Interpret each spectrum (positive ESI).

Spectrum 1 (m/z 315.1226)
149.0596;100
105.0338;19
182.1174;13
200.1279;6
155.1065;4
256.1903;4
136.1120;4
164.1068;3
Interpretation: Likely Diethylene glycol dibenzoate, O=C(OCCOCCOC(=O)c1ccccc1)c1ccccc1 (C18H18O5, [M+H]+). Estimated probability 0.84. It comes off at 6.5 min.
Peaks: 105.0338 C7H5O+ benzoyl; 149.0596 C9H9O2+ (*CCOC(=O)c1ccccc1)
Structure candidates for C18H18O5 [M+H]+, most likely first: Diethylene glycol dibenzoate, O=C(OCCOCCOC(=O)c1ccccc1)c1ccccc1 0.84; something else 0.16

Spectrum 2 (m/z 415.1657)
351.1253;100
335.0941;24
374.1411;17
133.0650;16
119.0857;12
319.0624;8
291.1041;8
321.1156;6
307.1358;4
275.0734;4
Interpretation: Fragments with one fitting formula: 119.0857 C9H11+. Formula candidates: C25H23N2O4+ 0.37. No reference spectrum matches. It comes off at 6.5 min.

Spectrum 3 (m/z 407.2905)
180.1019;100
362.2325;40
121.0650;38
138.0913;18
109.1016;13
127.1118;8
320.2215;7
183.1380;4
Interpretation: Tentative composition C23H39N2O4+. Estimated probability 0.86. It comes off at 6.5 min.
Peaks: 109.1016 C8H13+; 121.0650 C8H9O+; 127.1118 C8H15O+; 138.0913 C8H12NO+; 180.1019 C10H14NO2+; 320.2215 C19H30NO3+ (C4H9NO lost); 362.2325 C21H32NO4+ (C2H7N lost)

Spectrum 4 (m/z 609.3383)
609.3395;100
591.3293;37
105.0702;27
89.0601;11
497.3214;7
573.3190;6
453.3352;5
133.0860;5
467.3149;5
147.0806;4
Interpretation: Losses from the precursor: H2O to 591.3293, 2 H2O to 573.3190. Fragments with one fitting formula: 105.0702 C8H9+, 89.0601 C4H9O2+. Often a marker: 89.0601 (polyethylene glycol unit); isomers are possible. Formula candidates: C31H49N2O10+ 0.45; C34H50NaO8+ 0.30. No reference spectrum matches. It comes off at 6.6 min.

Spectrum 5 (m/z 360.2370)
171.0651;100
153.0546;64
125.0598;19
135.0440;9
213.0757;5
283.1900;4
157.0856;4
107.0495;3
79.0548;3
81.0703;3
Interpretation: Tentative composition C18H34NO6+. The call may need more than this one scan. Estimated probability 0.58. It comes off at 6.6 min.
Peaks: 125.0598 C7H9O2+; 135.0440 C8H7O2+; 153.0546 C8H9O3+; 171.0651 C8H11O4+; 283.1900 C16H27O4+ (C2H7NO2 lost)

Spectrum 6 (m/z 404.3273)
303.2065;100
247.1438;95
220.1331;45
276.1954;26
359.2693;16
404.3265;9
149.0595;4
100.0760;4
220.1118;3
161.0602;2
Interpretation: Losses from the precursor: C2H7N to 359.2693. Formula candidates: C24H42N3O2+ 0.76. The first would be C24H41N3O2 as [M+H]+. Under C24H42N3O2+: fragment formulas: 359.2693 C22H35N2O2+, 303.2065 C18H27N2O2+, 276.1954 C17H26NO2+, 247.1438 C14H19N2O2+, 220.1331 C13H18NO2+, 149.0595 C9H9O2+, 100.0760 C5H10NO+. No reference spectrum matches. It comes off at 6.6 min.

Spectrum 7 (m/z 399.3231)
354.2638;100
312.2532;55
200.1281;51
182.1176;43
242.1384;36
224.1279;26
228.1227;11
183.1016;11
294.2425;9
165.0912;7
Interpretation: Tentative composition C22H43N2O4+. This scan alone may not settle the call. Estimated probability 0.61. It comes off at 6.7 min.
Peaks: 165.0912 C10H13O2+; 182.1176 C10H16NO2+; 183.1016 C10H15O3+; 200.1281 C10H18NO3+; 228.1227 C11H18NO4+; 242.1384 C12H20NO4+; 294.2425 C18H32NO2+; 312.2532 C18H34NO3+ (C4H9NO lost); 354.2638 C20H36NO4+ (C2H7N lost)

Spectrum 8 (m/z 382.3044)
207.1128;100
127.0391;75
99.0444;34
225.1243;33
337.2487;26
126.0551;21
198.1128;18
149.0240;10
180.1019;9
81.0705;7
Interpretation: Losses from the precursor: C2H7N to 337.2487. Fragments with one fitting formula: 81.0705 C6H9+. Formula: undetermined. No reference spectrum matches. It comes off at 6.7 min.

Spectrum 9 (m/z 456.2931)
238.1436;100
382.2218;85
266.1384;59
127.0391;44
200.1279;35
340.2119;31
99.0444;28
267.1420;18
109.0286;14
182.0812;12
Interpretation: Tentative composition C24H42NO7+. Estimated probability 0.77. It comes off at 6.8 min.
Peaks: 99.0444 C5H7O2+; 109.0286 C6H5O2+; 127.0391 C6H7O3+; 182.0812 C9H12NO3+; 200.1279 C10H18NO3+; 238.1436 C13H20NO3+; 266.1384 C14H20NO4+; 340.2119 C18H30NO5+; 382.2218 C20H32NO6+ (C4H10O lost)

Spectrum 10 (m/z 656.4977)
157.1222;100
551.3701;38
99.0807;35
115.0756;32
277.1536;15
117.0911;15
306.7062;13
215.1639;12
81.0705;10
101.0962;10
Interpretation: C33H70NO11+; most likely C33H66O11 as [M+NH4]+. No structure assigned. Estimated probability 0.83. It comes off at 6.8 min.
Peaks: 81.0705 C6H9+; 99.0807 C6H11O+; 101.0962 C6H13O+; 115.0756 C6H11O2+; 117.0911 C6H13O2+; 157.1222 C9H17O2+; 215.1639 C12H23O3+
Structure candidates for C33H66O11 [M+NH4]+, most likely first: C=CCOCC(C)OCC(C)OCC(C)OCC(C)OCC(C)OCC(C)OCC(C)OCC(C)OCC(C)OCC(C)O (in silico) 0.15; C=CCOC(C)COC(C)COC(C)COC(C)COC(C)COC(C)COC(C)COC(C)COC(C)COC(C)CO (in silico) 0.05; something else 0.80

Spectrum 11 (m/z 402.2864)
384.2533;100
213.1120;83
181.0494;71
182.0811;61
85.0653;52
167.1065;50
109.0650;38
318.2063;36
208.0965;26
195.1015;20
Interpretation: Ion formula C21H40NO6+; adduct and structure open. This scan alone may not settle the call. Estimated probability 0.90. It comes off at 6.9 min.
Peaks: 85.0653 C5H9O+; 109.0650 C7H9O+; 167.1065 C10H15O2+; 181.0494 C9H9O4+; 182.0811 C9H12NO3+; 195.1015 C11H15O3+; 208.0965 C11H14NO3+; 213.1120 C11H17O4+; 318.2063 C19H28NO3+ (C2H12O3 lost); 384.2533 C21H36O6+•

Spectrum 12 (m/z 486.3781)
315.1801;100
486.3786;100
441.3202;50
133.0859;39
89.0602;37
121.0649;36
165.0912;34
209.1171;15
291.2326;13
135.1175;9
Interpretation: C27H52NO6+; most likely C27H48O6 as [M+NH4]+. No structure assigned. Estimated probability 0.89. It comes off at 6.9 min.
Peaks: 121.0649 C8H9O+; 135.1175 C10H15+; 165.0912 C10H13O2+; 209.1171 C12H17O3+; 315.1801 C16H27O6+; 441.3202 C25H45O6+ (C2H7N lost); 486.3786 C27H52NO6+ (precursor)

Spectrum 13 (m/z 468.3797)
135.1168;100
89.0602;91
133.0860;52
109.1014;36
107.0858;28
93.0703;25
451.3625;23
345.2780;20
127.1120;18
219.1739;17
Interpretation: Fragments with one fitting formula: 135.1168 C10H15+, 109.1014 C8H13+, 107.0858 C8H11+, 93.0703 C7H9+, 89.0602 C4H9O2+. Often a marker: 89.0602 (polyethylene glycol unit); isomers are possible. Formula: undetermined. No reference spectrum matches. It comes off at 7.0 min.

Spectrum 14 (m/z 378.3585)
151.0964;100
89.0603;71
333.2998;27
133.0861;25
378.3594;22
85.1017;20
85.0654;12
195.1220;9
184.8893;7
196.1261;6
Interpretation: [M+NH4]+ of C21H44O4; a weak lead is 2-[2-(2-pentadecoxyethoxy)ethoxy]ethanol, CCCCCCCCCCCCCCCOCCOCCOCCO or something close to it. Estimated probability 0.62. It comes off at 7.0 min.
Peaks: 85.0654 C5H9O+; 85.1017 C6H13+; 151.0964 C6H15O4+; 333.2998 C19H41O4+ (C2H7N lost); 378.3594 C21H48NO4+ (precursor)
Structure candidates for C21H44O4 [M+NH4]+, most likely first: 2-[2-(2-pentadecoxyethoxy)ethoxy]ethanol, CCCCCCCCCCCCCCCOCCOCCOCCO 0.62; something else 0.38

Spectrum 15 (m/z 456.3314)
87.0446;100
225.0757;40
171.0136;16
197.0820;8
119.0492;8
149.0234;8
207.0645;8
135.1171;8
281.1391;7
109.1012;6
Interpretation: Fragments with one fitting formula: 135.1171 C10H15+, 109.1012 C8H13+, 87.0446 C4H7O2+. Formula: undetermined. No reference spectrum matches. It comes off at 7.1 min.

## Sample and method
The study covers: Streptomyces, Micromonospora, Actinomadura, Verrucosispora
Acquired on: Q Exactive
Preparation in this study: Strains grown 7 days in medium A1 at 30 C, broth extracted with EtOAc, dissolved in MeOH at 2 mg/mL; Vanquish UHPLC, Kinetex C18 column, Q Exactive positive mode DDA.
Extract: ethyl acetate
Medium: medium A1
Material: bacterial culture crude extract
Method: Q Exactive, C18, positive mode
Strain: PTE-085
Time: 7 days
Title: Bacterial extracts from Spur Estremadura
